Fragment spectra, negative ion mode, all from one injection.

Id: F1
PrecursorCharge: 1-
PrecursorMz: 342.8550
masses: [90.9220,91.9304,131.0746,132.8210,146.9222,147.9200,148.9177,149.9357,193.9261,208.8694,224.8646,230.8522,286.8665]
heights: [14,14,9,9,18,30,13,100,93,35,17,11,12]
Reads as inorganic or metal-containing ion. (p = 0.80). Observed at 18.5 min. CE 21.5.

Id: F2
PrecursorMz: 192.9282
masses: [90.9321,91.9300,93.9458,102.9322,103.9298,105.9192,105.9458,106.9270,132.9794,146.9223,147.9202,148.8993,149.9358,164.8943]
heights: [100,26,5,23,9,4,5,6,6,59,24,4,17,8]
Reads as inorganic or metal-containing ion. (p = 0.80). Observed at 18.6 min. CE 21.5.

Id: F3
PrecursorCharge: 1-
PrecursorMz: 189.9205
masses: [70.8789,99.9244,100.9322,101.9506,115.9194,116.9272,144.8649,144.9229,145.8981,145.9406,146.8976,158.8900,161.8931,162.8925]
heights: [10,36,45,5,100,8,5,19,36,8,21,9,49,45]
Reads as inorganic or metal-containing ion. (p = 0.80). Observed at 18.6 min. CE 21.5.

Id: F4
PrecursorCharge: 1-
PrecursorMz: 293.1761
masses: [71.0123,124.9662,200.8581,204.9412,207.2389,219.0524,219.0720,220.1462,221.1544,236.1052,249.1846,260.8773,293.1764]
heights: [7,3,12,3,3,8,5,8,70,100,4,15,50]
C17H25O4-; most likely C17H26O4 as [M-H]-. No structure assigned. A better scan would help confirm this. (p = 0.92). Observed at 18.6 min. CE 21.5.
Peaks:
- 293.1764: precursor
- 236.1052: C13H16O4-•
- 221.1544: C14H21O2- (C3H4O2 lost)

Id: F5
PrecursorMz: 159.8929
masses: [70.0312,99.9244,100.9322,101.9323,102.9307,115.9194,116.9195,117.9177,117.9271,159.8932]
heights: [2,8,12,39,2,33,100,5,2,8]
Reads as inorganic or metal-containing ion. (p = 0.80) The spectrum may be mixed. Observed at 18.6 min. CE 21.5.

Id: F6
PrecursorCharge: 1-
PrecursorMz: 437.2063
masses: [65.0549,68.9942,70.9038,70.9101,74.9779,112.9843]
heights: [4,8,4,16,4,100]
Tentative composition C23H30N2NaO5-. Another ion of the same compound would help confirm this. Observed at 18.6 min. CE 21.5.

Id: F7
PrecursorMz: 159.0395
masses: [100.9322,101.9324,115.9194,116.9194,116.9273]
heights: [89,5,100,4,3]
Reads as inorganic or metal-containing ion. (p = 0.80) The spectrum may be mixed. Observed at 18.6 min. CE 21.5.

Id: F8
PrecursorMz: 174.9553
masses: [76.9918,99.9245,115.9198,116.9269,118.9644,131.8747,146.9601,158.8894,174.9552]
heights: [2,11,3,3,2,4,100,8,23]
Reads as inorganic or metal-containing ion. A better scan would help confirm this. (p = 0.78). Observed at 18.6 min. CE 21.5.

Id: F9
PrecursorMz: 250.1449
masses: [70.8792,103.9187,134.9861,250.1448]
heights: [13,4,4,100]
Reads as inorganic or metal-containing ion. A better scan would help confirm this. (p = 0.78). Observed at 18.6 min. CE 21.5.

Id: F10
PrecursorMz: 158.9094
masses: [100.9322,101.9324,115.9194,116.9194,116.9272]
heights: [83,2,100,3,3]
Reads as inorganic or metal-containing ion. (p = 0.80) The spectrum may be mixed. Observed at 18.6 min. CE 21.5.

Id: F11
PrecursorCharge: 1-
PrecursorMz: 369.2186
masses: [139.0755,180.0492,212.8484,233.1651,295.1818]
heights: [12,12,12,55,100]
Tentative composition C22H29N2O3-. (p = 0.62). Observed at 18.6 min. CE 21.5.
Peaks:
- 295.1818: C19H23N2O- (C3H6O2 lost)
- 233.1651: C14H21N2O-
- 139.0755: C8H11O2-

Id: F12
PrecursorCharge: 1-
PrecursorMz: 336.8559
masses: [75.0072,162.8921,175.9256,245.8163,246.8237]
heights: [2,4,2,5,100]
Reads as inorganic or metal-containing ion. (p = 0.80). Observed at 18.6 min. CE 21.5.

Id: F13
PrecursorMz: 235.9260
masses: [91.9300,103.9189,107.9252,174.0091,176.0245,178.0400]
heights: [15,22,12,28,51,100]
Reads as inorganic or metal-containing ion. A better scan would help confirm this. (p = 0.78) The spectrum may be mixed. Observed at 18.6 min. CE 21.5.

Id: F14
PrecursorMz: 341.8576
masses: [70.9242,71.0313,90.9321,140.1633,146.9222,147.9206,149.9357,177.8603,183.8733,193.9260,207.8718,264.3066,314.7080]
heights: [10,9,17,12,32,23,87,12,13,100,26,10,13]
Reads as inorganic or metal-containing ion. (p = 0.80). Observed at 18.6 min. CE 21.5.

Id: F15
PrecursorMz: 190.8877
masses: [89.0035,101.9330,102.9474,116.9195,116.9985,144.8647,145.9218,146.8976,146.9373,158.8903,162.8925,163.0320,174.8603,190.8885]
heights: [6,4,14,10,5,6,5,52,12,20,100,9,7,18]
Reads as inorganic or metal-containing ion. (p = 0.80) The spectrum may be mixed. Observed at 18.6 min. CE 21.5.

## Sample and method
Organism: Solanum lycopersicum
MS platform: Thermo Q Exactive Plus Orbitrap
Run details: strain: Moneymaker; extract: isopropanol/chloroform/methanol lipid extraction; method: C30 reversed phase, negative mode; treatment: control (no waterlogging); material: roots
Dataset: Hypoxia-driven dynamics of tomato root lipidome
